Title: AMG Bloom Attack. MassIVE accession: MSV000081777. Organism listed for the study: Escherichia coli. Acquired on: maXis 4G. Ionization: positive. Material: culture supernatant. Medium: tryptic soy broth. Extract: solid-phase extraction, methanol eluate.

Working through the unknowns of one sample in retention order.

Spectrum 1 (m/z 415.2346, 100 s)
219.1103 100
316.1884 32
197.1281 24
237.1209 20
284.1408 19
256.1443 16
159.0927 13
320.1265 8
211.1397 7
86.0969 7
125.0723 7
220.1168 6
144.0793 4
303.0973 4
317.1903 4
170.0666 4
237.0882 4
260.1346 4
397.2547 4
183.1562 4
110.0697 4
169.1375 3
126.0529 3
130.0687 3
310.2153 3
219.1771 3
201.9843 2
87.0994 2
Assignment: Formula candidates: C22H31N4O4+ 0.16. Fragments with one fitting formula: 125.0723 C6H9N2O+, 86.0969 C5H12N+.

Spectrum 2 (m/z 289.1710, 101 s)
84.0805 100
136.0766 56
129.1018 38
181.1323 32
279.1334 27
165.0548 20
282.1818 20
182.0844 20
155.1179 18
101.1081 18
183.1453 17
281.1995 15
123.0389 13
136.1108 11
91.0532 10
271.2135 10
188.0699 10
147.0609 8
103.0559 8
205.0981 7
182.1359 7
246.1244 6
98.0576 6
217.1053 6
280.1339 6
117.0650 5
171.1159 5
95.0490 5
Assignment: Fragments with one fitting formula: 101.1081 C5H13N2+, 84.0805 C5H10N+.

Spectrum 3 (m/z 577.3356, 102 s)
577.3374 100 <C28H45N6O7+ (precursor)>
299.2094 31
279.1361 27
575.2853 23
84.0808 21 <C5H10N+>
129.1021 20 <C6H13N2O+>
428.2167 12
120.0812 10 <C8H10N+>
217.1374 6
245.1324 6 <C19H17+>
331.1659 6 <C18H23N2O4+>
183.1516 5
198.1248 5
414.2791 4
143.1182 4 <C7H15N2O+>
378.2026 4 <C19H28N3O5+ loss of C9H17N3O2>
218.1142 4 <C8H16N3O4+>
226.1200 3
486.2392 3
183.1144 3
245.0941 3
332.1621 3 <C17H22N3O4+>
246.1341 3
543.2121 3
282.1834 3
216.1022 3 <C13H14NO2+>
379.6645 3
200.1420 3 <C14H18N+>
Assignment: Likely formula C28H44N6O7 ([M+H]+, ion C28H45N6O7+). This scan alone may not settle the call.

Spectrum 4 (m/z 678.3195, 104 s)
678.3222 100 <C29H44N9O10+ (precursor)>
244.1299 64
235.0835 63
322.1162 39
435.1967 34
190.0621 24
304.1049 19
207.0868 17
147.0770 15 <C5H11N2O3+>
294.1225 13
165.0796 13
193.0725 10 <C8H9N4O2+>
189.0757 10
217.0709 9
407.2036 9
417.1864 8
436.2036 7
130.0512 6 <C5H8NO3+>
219.0845 6
532.2564 6
245.1298 5
174.0690 5
357.2144 4
305.0882 4
305.1066 4
236.0817 4 <C14H10N3O+>
305.0332 4
179.0905 3
Assignment: Ion formula probably C29H44N9O10+.

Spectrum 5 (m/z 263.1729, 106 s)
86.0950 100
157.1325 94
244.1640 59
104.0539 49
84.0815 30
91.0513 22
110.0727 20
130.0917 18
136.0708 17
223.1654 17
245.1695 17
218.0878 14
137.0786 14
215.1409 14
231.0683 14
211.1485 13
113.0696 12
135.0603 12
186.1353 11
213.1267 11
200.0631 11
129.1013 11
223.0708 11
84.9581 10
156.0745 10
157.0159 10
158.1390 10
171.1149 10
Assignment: Fragments with one fitting formula: 86.0950 C5H12N+, 84.0815 C5H10N+.

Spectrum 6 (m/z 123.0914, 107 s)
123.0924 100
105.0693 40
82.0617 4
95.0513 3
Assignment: Likely formula C7H10N2 ([M+H]+, ion C7H11N2+).

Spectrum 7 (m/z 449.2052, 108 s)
247.1098 100 <C10H19N2O3S+>
104.0520 99 <C4H10NS+>
316.1331 65 <C13H22N3O4S+ loss of C5H11NO3>
203.1019 64 <C8H15N2O4+>
116.0702 62 <C5H10NO2+>
185.0927 51 <C8H13N2O3+>
175.1058 32 <C7H15N2O3+>
130.0857 29 <C6H12NO2+>
248.1152 27
173.0906 22 <C7H13N2O3+>
317.1373 22
334.1419 14
449.2095 11 <C18H33N4O7S+ (precursor)>
272.1066 10 <C11H18N3O3S+ loss of C7H15NO4>
186.0964 10
271.1082 9
204.1048 8
288.1364 8
159.0747 8 <C6H11N2O3+>
136.0749 8 <C8H10NO+>
431.1955 8 <C18H31N4O6S+ loss of H2O>
157.1010 8 <C12H13+>
106.0493 8 <C3H8NO3+>
360.6910 7
105.0519 6
249.1640 5
167.0804 5 <C8H11N2O2+>
361.1763 5
Assignment: [M+H]+ of C18H32N4O7S; probably CSCCC(NC(=O)C(NC(=O)C(N)C(C)O)C(C)O)C(=O)N1CCCC1C(=O)O or a near isomer.
Ranked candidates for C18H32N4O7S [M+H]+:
- 78% CSCCC(NC(=O)C(NC(=O)C(N)C(C)O)C(C)O)C(=O)N1CCCC1C(=O)O
- 22% not listed

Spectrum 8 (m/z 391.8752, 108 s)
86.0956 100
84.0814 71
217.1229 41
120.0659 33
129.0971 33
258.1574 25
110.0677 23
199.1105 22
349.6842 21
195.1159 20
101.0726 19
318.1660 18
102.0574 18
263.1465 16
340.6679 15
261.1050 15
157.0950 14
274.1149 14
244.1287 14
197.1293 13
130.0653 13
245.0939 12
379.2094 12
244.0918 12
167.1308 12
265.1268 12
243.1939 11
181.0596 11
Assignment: Fragments with one fitting formula: 130.0653 C9H8N+, 86.0956 C5H12N+, 84.0814 C5H10N+.

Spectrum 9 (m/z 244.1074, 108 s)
130.0644 100 <C9H8N+ loss of C4H6N2O2>
86.0963 22
174.9949 11
212.1138 11
201.1148 10
121.0643 10 <C8H9O+ loss of C5H5N3O>
130.0851 10
208.0508 10
158.0201 9
207.0724 9
160.1100 8
86.0639 8
145.0769 8 <C9H9N2+ loss of C4H5NO2>
153.0504 8
154.0698 8
92.9430 7
95.0597 7 <C5H7N2+ loss of C8H7NO2>
175.0325 7
182.0316 7
195.0986 7
98.0577 7
164.0762 7
185.1025 6
226.0674 6
120.0734 6
186.0821 6
110.0710 6 <C5H8N3+ loss of C8H6O2>
240.2122 5
Assignment: Ion formula probably C13H14N3O2+. This scan alone may not settle the call.

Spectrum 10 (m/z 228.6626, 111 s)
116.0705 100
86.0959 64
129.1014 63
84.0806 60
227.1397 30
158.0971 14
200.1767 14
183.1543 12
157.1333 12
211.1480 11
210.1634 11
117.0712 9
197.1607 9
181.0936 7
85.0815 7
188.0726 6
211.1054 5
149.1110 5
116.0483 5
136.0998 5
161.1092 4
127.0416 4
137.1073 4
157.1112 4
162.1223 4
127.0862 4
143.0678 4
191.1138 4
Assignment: No annotation.

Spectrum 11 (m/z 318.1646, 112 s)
286.1642 100
244.1657 59 <C11H22N3O3+ loss of C2H2O3>
84.0802 28 <C5H10N+>
300.1724 27
199.1182 25
153.1016 19 <C8H13N2O+ loss of C5H11NO5>
245.1660 17
255.1233 16
227.1219 14 <C7H19N2O6+ loss of C6H5N>
277.1616 12
86.0953 12 <C5H12N+>
136.0725 12
129.1006 11 <C6H13N2O+ loss of C7H11NO5>
116.0714 10 <C5H10NO2+>
173.1265 10 <C8H17N2O2+ loss of C5H7NO4>
130.0842 10 <C6H12NO2+ loss of C7H12N2O4>
84.0633 10
95.0634 10
245.0945 8
146.0601 8 <C9H8NO+ loss of C4H16N2O5>
301.1736 8
101.1083 8 <C5H13N2+>
255.1503 7
120.0817 7 <C8H10N+ loss of C5H14N2O6>
147.1138 7 <C6H15N2O2+ loss of C7H9NO4>
242.1391 7 <C12H20NO4+ loss of CH4N2O2>
268.0716 6
203.1107 6
Assignment: Ion formula probably C13H24N3O6+. The call may need more than this one scan.

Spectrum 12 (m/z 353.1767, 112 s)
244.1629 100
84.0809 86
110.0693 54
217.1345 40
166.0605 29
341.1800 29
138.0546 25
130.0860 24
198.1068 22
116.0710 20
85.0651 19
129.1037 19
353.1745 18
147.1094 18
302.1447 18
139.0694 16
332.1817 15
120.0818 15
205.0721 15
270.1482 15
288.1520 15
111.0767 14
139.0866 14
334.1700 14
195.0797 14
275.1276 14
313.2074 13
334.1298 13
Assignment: Losses from the precursor: C6H6 to 275.1276. Fragments with one fitting formula: 116.0710 C5H10NO2+, 84.0809 C5H10N+.

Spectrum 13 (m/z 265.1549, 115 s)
120.0815 100 <C8H10N+ loss of C6H11NO3>
166.0876 90 <C9H12NO2+ loss of C5H9NO>
157.1329 22 <C8H17N2O+ loss of C6H4O2>
245.1666 20
234.1174 19
244.1698 17
183.1445 14
86.0967 13 <C5H12N+ loss of C9H9NO3>
136.0736 13
199.1027 12
158.1386 11
251.0872 10
251.1567 10
116.0702 9 <C5H10NO2+ loss of C9H11NO>
119.0462 9 <C3H7N2O3+ loss of C11H14>
238.7754 9
195.1102 8
142.1014 8
125.0655 7
104.0487 7 <C7H6N+ loss of C7H15NO3>
120.1078 7
129.0995 7
185.1053 7 <C12H13N2+ loss of C2H8O3>
130.0641 6 <C9H8N+ loss of C5H13NO3>
121.0661 6 <C8H9O+ loss of C6H12N2O2>
167.0829 6
112.0711 6
213.1447 6
Assignment: Ion formula probably C14H21N2O3+.
Ranked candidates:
- 5% Valylphenylalanine, CC(C)C(N)C(=O)NC(Cc1ccccc1)C(=O)O as [M+H]+
- 5% 2-(pent-2-enoylamino)-3-phenylpropanoic acid, CCC=CC(=O)NC(Cc1ccccc1)C(=O)O as [M+NH4]+ (in silico)
- 3% 2-(butan-2-ylcarbamoylamino)-3-phenylpropanoic acid, CCC(C)NC(=O)NC(Cc1ccccc1)C(=O)O as [M+H]+
- 87% not listed

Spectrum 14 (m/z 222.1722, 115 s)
163.1233 100 <C10H15N2+ loss of CH5N3>
222.1700 47 <C11H20N5+ (precursor)>
205.1446 19 <C11H17N4+ loss of NH3>
164.1304 14
84.0794 8 <C5H10N+ loss of C6H10N4>
147.0915 8 <C9H11N2+ loss of C2H9N3>
122.0795 7
139.0521 6
86.0945 5 <C5H12N+ loss of C6H8N4>
216.9238 5
126.0317 5
159.9643 5
85.0674 4
180.9840 4
165.1049 4
121.0784 4
195.0778 4
139.0729 4
123.0852 4
218.1515 3
144.0795 3
136.0292 2
120.0773 2
Assignment: Likely formula C11H19N5 ([M+H]+, ion C11H20N5+). This scan alone may not settle the call.

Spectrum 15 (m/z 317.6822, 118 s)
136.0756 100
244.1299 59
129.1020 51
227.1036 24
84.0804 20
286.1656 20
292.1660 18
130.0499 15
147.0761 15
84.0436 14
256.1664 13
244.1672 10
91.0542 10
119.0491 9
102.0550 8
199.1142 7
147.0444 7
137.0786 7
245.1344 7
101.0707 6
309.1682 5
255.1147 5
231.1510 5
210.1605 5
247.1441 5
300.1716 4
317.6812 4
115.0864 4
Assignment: Fragments with one fitting formula: 102.0550 C4H8NO2+, 101.0707 C4H9N2O+, 91.0542 C7H7+, 84.0804 C5H10N+.

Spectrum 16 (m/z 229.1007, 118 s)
181.0970 100 <C9H13N2O2+ loss of CH4S>
125.0712 43 <C6H9N2O+ loss of C4H8OS>
229.1012 31 <C10H17N2O2S+ (precursor)>
153.1012 11 <C8H13N2O+ loss of C2H4OS>
182.1004 8
125.0474 4
84.0447 3
126.0755 3
129.1023 2
Assignment: Tentatively cyclo(methionylpropyl), CSCCC1NC(=O)C2CCCN2C1=O or a related isomer (C10H16N2O2S, [M+H]+).
Ranked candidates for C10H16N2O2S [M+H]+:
- 59% cyclo(methionylpropyl), CSCCC1NC(=O)C2CCCN2C1=O
- 41% not listed

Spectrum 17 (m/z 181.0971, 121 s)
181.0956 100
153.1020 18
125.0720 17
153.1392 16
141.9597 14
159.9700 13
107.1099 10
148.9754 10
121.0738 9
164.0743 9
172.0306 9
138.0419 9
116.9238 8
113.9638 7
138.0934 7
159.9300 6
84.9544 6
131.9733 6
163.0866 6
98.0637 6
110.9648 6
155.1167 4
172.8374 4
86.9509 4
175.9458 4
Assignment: Ion formula probably C9H13N2O2+. May be an in-source fragment.

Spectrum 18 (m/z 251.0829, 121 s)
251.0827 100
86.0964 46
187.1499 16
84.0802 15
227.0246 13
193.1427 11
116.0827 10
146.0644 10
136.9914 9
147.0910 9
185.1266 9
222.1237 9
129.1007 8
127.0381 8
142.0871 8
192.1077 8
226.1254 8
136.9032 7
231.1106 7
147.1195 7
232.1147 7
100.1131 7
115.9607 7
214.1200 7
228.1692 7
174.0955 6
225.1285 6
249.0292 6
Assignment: Ion formula C10H16N2NaO2S+; adduct and structure open. Another ion of the same compound would help confirm this.

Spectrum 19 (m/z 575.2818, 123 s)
575.2862 100
331.1653 55
245.1275 48 <C14H17N2O2+>
217.1325 48 <C13H17N2O+>
428.2129 38
120.0823 27
470.2476 17 <C22H36N3O8+ loss of C5H3N3>
226.1183 15 <C10H16N3O3+>
216.0946 13
234.1090 12 <C8H16N3O5+>
332.1674 12
98.0593 11 <C5H8NO+>
217.0844 11
302.1587 11
313.1528 10
323.1752 10 <C20H23N2O2+>
429.2153 10
227.1203 9
244.1408 9 <C9H18N5O3+>
303.0652 8
463.2136 8 <C22H31N4O7+ loss of C5H8N2O>
573.2805 8
106.0546 8
110.0722 8
314.1132 8 <C16H16N3O4+>
246.1327 7
314.1429 7
471.2564 7
Assignment: [M+H]+ of C27H38N6O8; probably NC(=O)CCC(NC(=O)C1CCCN1C(=O)C1CCCN1C(=O)C(N)Cc1ccccc1)C(=O)NC(CO)C(=O)O or a near isomer.
Ranked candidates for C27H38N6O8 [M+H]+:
- 72% NC(=O)CCC(NC(=O)C1CCCN1C(=O)C1CCCN1C(=O)C(N)Cc1ccccc1)C(=O)NC(CO)C(=O)O
- 28% not listed
